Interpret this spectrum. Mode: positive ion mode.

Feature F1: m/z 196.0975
m=55.055 i=178 (C4H7+), m=70.065 i=92 (C4H8N+), m=72.081 i=93 (C4H10N+), m=73.029 i=91 (C3H5O2+), m=81.034 i=57 (C5H5O+), m=83.049 i=85 (C5H7O+), m=84.045 i=79 (C4H6NO+), m=89.060 i=244 (C4H9O2+), m=95.060 i=280, m=96.044 i=362 (C5H6NO+), m=97.076 i=613, m=101.060 i=320 (C5H9O2+), m=112.087 i=107, m=122.060 i=55 (C7H8NO+), m=126.972 i=63, m=131.951 i=63, m=133.076 i=85, m=133.086 i=75, m=136.076 i=54 (C8H10NO+), m=137.060 i=93 (C8H9O2+), m=137.072 i=61, m=138.067 i=61, m=149.962 i=102, m=150.055 i=775 (C8H8NO2+), m=150.091 i=136 (C9H12NO+), m=151.059 i=111, m=151.076 i=63 (C9H11O2+), m=152.071 i=130 (C8H10NO2+), m=168.066 i=67 (C8H10NO3+), m=172.978 i=77, m=174.985 i=68, m=178.087 i=229 (C10H12NO2+), m=179.082 i=63, m=179.118 i=86, m=180.066 i=91 (C9H10NO3+), m=196.098 i=999 (C10H14NO3+ precursor)
Assignment: Likely formula C10H13NO3 ([M+H]+, ion C10H14NO3+). (p = 0.75). Elutes at 0.7 min.

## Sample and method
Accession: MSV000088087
